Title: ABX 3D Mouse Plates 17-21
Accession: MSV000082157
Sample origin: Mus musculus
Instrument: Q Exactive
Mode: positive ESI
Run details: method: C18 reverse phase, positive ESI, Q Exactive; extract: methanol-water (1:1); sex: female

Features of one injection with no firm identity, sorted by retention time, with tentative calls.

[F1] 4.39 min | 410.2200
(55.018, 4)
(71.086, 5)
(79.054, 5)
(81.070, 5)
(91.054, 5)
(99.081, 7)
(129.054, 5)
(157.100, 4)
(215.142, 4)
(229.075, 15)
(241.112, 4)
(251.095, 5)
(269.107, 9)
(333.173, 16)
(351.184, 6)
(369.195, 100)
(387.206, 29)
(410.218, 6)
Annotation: Low-mass fragments fit 129.054 C6H9O3+, 99.081 C6H11O+, 91.054 C7H7+, 81.070 C6H9+, 79.054 C6H7+. No confident formula. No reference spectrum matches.

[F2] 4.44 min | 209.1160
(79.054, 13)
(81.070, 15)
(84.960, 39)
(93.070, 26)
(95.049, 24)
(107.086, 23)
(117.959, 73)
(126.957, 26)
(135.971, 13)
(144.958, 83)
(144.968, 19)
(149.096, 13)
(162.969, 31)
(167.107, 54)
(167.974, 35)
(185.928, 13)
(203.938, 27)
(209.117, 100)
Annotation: Best ion formula, uncertain: C12H17O3+.

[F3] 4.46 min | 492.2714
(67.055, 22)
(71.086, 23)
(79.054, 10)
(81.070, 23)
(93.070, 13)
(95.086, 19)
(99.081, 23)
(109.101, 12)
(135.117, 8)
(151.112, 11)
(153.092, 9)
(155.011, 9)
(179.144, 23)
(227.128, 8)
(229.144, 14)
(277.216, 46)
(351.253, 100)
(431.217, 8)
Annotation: Best ion formula, uncertain: C23H43NO8P+.
Annotated peaks: 351.253 = C21H35O4+; 277.216 = C18H29O2+; 229.144 = C12H21O4+; 227.128 = C12H19O4+; 179.144 = C12H19O+; 155.011 = C3H8O5P+; 153.092 = C9H13O2+; 151.112 = C10H15O+; 135.117 = C10H15+; 109.101 = C8H13+; 99.081 = C6H11O+; 95.086 = C7H11+; 93.070 = C7H9+; 81.070 = C6H9+; 79.054 = C6H7+; 71.086 = C5H11+; 67.055 = C5H7+

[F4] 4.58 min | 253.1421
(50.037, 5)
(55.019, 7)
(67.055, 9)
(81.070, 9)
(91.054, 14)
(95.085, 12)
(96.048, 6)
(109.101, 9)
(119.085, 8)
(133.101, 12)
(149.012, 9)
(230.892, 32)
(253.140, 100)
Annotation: Low-mass fragments fit 133.101 C10H13+, 119.085 C9H11+, 109.101 C8H13+, 95.085 C7H11+, 91.054 C7H7+, 81.070 C6H9+, 67.055 C5H7+. Possible markers: 91.054 (benzyl or tropylium). No confident formula. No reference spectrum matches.

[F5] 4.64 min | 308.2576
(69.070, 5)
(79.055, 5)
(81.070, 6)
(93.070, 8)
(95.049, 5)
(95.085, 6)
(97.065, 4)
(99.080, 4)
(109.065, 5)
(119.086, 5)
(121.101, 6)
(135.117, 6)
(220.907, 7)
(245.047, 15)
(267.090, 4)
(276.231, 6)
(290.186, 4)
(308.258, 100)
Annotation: Precursor loses CH4O to 276.231. Low-mass fragments fit 135.117 C10H15+, 121.101 C9H13+, 119.086 C9H11+, 109.065 C7H9O+, 99.080 C6H11O+, 97.065 C6H9O+, 95.085 C7H11+, 95.049 C6H7O+, 93.070 C7H9+, 81.070 C6H9+, 79.055 C6H7+, 69.070 C5H9+. No confident formula. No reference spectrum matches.

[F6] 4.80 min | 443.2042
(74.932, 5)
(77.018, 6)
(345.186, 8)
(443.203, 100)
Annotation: Best ion formula, uncertain: C23H32NaO7+. This scan alone may not settle the call.

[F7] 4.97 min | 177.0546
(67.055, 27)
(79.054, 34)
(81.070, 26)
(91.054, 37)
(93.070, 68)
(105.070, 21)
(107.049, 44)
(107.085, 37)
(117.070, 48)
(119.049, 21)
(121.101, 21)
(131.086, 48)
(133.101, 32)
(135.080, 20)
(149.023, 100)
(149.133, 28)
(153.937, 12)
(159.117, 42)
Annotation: Likely formula C10H8O3 ([M+H]+, ion C10H9O3+). This scan alone may not settle the call.
Annotated peaks: 149.023 = C8H5O3+ (loss of C2H4); 119.049 = C8H7O+ (loss of C2H2O2); 107.049 = C7H7O+ (loss of C3H2O2); 105.070 = C8H9+ (loss of C2O3); 93.070 = C7H9+ (loss of C3O3); 91.054 = C7H7+ (loss of C3H2O3); 79.054 = C6H7+ (loss of C4H2O3)

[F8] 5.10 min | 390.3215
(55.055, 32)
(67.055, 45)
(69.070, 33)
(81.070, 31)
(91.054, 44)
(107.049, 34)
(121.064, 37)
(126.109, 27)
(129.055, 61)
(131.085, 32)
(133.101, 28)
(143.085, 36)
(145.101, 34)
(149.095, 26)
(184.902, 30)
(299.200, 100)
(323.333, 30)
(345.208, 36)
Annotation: Low-mass fragments fit 145.101 C11H13+, 143.085 C11H11+, 133.101 C10H13+, 131.085 C10H11+, 129.055 C6H9O3+, 121.064 C8H9O+, 107.049 C7H7O+, 91.054 C7H7+, 81.070 C6H9+, 69.070 C5H9+, 67.055 C5H7+, 55.055 C4H7+. Possible markers: 91.054 (benzyl or tropylium). No confident formula. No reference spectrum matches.

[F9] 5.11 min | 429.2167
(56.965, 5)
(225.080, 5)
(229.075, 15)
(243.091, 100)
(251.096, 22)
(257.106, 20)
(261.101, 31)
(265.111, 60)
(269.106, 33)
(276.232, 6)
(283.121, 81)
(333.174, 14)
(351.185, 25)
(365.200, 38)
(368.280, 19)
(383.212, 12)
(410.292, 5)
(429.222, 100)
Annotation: Precursor loses CH2O2 to 383.212, CH2O2 + H2O to 365.200. Formula candidates: C19H33N4O5S+ 0.37. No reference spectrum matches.

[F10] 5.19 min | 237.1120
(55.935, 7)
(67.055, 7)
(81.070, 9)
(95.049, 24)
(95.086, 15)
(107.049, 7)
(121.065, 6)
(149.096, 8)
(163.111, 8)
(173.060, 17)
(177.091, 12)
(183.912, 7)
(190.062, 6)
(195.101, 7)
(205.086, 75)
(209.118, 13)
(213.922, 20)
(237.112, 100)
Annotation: Likely formula C13H16O4 ([M+H]+, ion C13H17O4+).
Annotated peaks: 237.112 = C13H17O4+ precursor; 209.118 = C12H17O3+ (loss of CO); 205.086 = C12H13O3+ (loss of CH4O); 195.101 = C11H15O3+ (loss of C2H2O); 177.091 = C11H13O2+ (loss of C2H4O2); 173.060 = C11H9O2+ (loss of C2H8O2); 163.111 = C11H15O+ (loss of C2H2O3); 149.096 = C10H13O+ (loss of C3H4O3); 121.065 = C8H9O+; 107.049 = C7H7O+; 95.086 = C7H11+; 95.049 = C6H7O+; 81.070 = C6H9+; 67.055 = C5H7+

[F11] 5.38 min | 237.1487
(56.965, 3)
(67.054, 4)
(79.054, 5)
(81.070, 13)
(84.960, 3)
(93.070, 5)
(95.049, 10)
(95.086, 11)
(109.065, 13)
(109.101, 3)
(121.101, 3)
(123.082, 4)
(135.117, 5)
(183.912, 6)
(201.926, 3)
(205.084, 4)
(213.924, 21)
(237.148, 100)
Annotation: Best ion formula, uncertain: C14H21O3+.
Annotated peaks: 237.148 = C14H21O3+ precursor; 135.117 = C10H15+; 121.101 = C9H13+; 109.101 = C8H13+; 109.065 = C7H9O+; 95.086 = C7H11+; 95.049 = C6H7O+; 93.070 = C7H9+; 81.070 = C6H9+; 79.054 = C6H7+; 67.054 = C5H7+

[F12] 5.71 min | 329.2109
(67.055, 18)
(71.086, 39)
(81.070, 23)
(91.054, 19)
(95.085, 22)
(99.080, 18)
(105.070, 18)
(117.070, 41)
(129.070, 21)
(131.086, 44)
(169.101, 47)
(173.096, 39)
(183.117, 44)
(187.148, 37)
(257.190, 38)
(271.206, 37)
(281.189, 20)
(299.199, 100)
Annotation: The ion is C21H29O3+.
Annotated peaks: 281.189 = C20H25O+ (loss of CH4O2); 271.206 = C19H27O+ (loss of C2H2O2); 257.190 = C18H25O+ (loss of C3H4O2); 187.148 = C14H19+; 183.117 = C14H15+; 173.096 = C12H13O+; 169.101 = C13H13+; 131.086 = C10H11+; 129.070 = C10H9+; 117.070 = C9H9+; 105.070 = C8H9+; 99.080 = C6H11O+; 95.085 = C7H11+; 91.054 = C7H7+; 81.070 = C6H9+; 71.086 = C5H11+; 67.055 = C5H7+

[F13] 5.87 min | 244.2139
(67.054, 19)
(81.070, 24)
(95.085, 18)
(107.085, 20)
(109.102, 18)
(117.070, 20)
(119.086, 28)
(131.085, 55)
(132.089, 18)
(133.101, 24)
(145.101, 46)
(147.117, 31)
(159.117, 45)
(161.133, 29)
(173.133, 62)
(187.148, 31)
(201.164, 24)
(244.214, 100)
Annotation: Best ion formula, uncertain: C18H27+. What was isolated is the M+1 isotope of that ion.

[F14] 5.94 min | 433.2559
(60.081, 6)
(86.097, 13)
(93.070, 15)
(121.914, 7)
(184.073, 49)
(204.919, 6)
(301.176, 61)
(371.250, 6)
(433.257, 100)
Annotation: Low-mass fragments fit 93.070 C7H9+, 86.097 C5H12N+, 60.081 C3H10N+. No confident formula. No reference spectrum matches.

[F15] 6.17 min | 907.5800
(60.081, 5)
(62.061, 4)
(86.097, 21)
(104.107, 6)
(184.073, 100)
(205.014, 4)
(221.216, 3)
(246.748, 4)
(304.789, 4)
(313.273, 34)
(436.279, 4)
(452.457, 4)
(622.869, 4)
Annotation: A weak lead: PE O-16:0, C21H44NO7P, [2M+H]+. This ion alone may not settle the call.
Annotated peaks: 313.273 = C19H37O3+; 184.073 = C5H15NO4P+; 104.107 = C5H14NO+; 86.097 = C5H12N+; 60.081 = C3H10N+

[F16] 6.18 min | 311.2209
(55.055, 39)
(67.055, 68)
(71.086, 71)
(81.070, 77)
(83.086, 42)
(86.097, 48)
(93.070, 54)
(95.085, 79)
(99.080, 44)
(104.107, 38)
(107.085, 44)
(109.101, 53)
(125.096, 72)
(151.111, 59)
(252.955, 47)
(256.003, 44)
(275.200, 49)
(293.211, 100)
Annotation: Precursor loses H2O to 293.211, 2 H2O to 275.200. Low-mass fragments fit 151.111 C10H15O+, 125.096 C8H13O+, 109.101 C8H13+, 107.085 C8H11+, 104.107 C5H14NO+, 99.080 C6H11O+, 95.085 C7H11+, 93.070 C7H9+, 86.097 C5H12N+, 83.086 C6H11+, 81.070 C6H9+, 71.086 C5H11+, 67.055 C5H7+, 55.055 C4H7+. Possible markers: 104.107 (choline), 86.097 (leucine or isoleucine immonium). No confident formula. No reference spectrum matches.

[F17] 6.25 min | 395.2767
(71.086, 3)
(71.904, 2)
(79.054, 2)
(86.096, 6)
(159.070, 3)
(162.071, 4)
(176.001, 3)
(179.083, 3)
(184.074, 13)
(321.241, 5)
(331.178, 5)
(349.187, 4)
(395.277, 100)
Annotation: Low-mass fragments fit 86.096 C5H12N+, 79.054 C6H7+, 71.086 C5H11+. No confident formula. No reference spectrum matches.

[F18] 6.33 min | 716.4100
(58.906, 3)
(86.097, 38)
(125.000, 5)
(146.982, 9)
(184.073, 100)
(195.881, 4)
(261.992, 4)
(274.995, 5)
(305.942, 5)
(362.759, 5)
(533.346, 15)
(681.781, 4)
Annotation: Low-mass fragments fit 86.097 C5H12N+. Formula candidates: C34H64NNaO11P+ 0.18. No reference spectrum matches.

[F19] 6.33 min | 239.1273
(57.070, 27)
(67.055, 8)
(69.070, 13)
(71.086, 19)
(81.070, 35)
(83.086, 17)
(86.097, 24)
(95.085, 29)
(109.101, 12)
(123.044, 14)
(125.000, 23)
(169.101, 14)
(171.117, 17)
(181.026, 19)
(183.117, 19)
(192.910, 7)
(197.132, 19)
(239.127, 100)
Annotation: Low-mass fragments fit 171.117 C13H15+, 123.044 C7H7O2+, 109.101 C8H13+, 95.085 C7H11+, 86.097 C5H12N+, 83.086 C6H11+, 81.070 C6H9+, 71.086 C5H11+, 69.070 C5H9+, 67.055 C5H7+, 57.070 C4H9+. No confident formula. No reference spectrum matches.

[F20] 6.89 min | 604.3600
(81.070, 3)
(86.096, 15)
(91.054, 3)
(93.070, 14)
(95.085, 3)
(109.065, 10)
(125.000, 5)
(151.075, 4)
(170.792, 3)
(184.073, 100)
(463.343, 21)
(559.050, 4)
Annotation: Best ion formula, uncertain: C30H55NO9P+.
Annotated peaks: 463.343 = C28H47O5+; 184.073 = C5H15NO4P+; 151.075 = C9H11O2+; 125.000 = C2H6O4P+; 109.065 = C7H9O+; 93.070 = C7H9+; 86.096 = C5H12N+

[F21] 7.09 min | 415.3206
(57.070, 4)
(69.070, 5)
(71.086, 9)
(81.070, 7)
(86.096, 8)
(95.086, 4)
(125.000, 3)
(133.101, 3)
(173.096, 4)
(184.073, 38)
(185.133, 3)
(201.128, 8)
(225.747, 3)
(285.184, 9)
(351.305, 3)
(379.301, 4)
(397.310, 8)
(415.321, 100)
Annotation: Precursor loses H2O to 397.310. Low-mass fragments fit 133.101 C10H13+, 95.086 C7H11+, 86.096 C5H12N+, 81.070 C6H9+, 71.086 C5H11+, 69.070 C5H9+, 57.070 C4H9+. No confident formula. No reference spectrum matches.

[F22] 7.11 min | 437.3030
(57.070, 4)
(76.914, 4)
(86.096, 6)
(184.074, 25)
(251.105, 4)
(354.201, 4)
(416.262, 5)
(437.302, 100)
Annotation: Low-mass fragments fit 86.096 C5H12N+, 57.070 C4H9+. No confident formula. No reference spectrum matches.

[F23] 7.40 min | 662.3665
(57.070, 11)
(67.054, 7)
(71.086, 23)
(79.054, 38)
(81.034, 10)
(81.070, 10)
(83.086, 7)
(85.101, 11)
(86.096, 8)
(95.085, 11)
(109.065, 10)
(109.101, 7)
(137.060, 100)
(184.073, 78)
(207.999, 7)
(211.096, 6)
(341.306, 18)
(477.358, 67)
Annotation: A weak lead: PS 26:3;O, C32H56NO11P, [M+H]+.
Annotated peaks: 477.358 = C29H49O5+; 341.306 = C21H41O3+; 211.096 = C11H15O4+; 184.073 = C5H15NO4P+; 137.060 = C8H9O2+; 109.101 = C8H13+; 109.065 = C7H9O+; 95.085 = C7H11+; 86.096 = C5H12N+; 85.101 = C6H13+; 83.086 = C6H11+; 81.070 = C6H9+; 81.034 = C5H5O+; 79.054 = C6H7+; 71.086 = C5H11+; 67.054 = C5H7+; 57.070 = C4H9+

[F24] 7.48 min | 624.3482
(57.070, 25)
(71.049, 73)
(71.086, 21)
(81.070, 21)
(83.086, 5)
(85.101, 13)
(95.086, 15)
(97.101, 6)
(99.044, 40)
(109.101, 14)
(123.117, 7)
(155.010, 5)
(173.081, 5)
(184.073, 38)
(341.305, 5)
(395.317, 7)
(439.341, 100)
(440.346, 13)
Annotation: A weak lead: PS 23:1;O, C29H54NO11P, [M+H]+.
Annotated peaks: 439.341 = C26H47O5+; 395.317 = C24H43O4+; 341.305 = C21H41O3+; 184.073 = C5H15NO4P+; 173.081 = C8H13O4+; 155.010 = C3H8O5P+; 123.117 = C9H15+; 109.101 = C8H13+; 99.044 = C5H7O2+; 97.101 = C7H13+; 95.086 = C7H11+; 85.101 = C6H13+; 83.086 = C6H11+; 81.070 = C6H9+; 71.086 = C5H11+; 71.049 = C4H7O+; 57.070 = C4H9+

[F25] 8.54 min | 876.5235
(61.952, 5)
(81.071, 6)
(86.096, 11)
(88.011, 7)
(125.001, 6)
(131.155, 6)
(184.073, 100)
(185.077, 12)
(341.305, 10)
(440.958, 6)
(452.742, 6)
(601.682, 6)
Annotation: Low-mass fragments fit 131.155 C7H19N2+, 86.096 C5H12N+. No confident formula. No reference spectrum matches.
